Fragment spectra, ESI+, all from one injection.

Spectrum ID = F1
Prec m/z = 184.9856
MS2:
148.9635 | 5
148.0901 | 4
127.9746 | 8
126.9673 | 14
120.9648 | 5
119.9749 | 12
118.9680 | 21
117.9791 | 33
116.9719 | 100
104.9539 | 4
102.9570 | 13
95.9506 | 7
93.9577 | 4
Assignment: Reads as inorganic or metal-containing ion. tR 374 s.

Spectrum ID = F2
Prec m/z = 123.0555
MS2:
123.0554 | 100 "C6H7N2O+ precursor"
116.9712 | 7
106.0260 | 3
98.9477 | 3
97.0466 | 4
96.0428 | 8
93.9564 | 5
93.9012 | 3
92.9465 | 3
83.0574 | 5
80.0499 | 59 "C5H6N+ (loss of HNCO)"
78.0343 | 5 "C5H4N+ (loss of CH3NO)"
Assignment: Likely Nicotinamide, NC(=O)c1cccnc1 (C6H6N2O, [M+H]+). A better scan would help confirm this. tR 374 s.
Structure candidates for C6H6N2O [M+H]+, most likely first: Nicotinamide, NC(=O)c1cccnc1, p=88%; something else, p=12%

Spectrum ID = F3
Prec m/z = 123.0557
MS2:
123.0556 | 94 "C6H7N2O+ precursor"
119.9579 | 10
116.9741 | 13
112.9549 | 5
109.0146 | 7
101.9472 | 8
96.0421 | 11
92.9479 | 10
80.9313 | 6
80.0505 | 100 "C5H6N+ (loss of HNCO)"
79.0429 | 9
78.0331 | 8 "C5H4N+ (loss of CH3NO)"
Assignment: C6H7N2O+; most likely C6H6N2O as [M+H]+. No structure assigned. tR 375 s.
Structure candidates for C6H6N2O [M+H]+, most likely first: Nicotinamide, NC(=O)c1cccnc1, p=22%; Isonicotinamide, NC(=O)c1ccncc1, p=8%; 4H-pyrrolo[1,2-e][1,2,5]oxadiazine, C1=NOc2cccn2C1, p=3%; something else, p=67%

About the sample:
Organism or sample type: Mus musculus
MS platform: maXis
Preparation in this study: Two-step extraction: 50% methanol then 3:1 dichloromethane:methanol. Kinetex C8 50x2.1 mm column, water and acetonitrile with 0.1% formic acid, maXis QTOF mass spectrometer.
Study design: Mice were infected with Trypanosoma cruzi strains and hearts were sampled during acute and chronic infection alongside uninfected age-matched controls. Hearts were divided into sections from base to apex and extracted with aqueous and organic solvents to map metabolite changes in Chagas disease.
Health: uninfected control
Material: heart tissue
Study: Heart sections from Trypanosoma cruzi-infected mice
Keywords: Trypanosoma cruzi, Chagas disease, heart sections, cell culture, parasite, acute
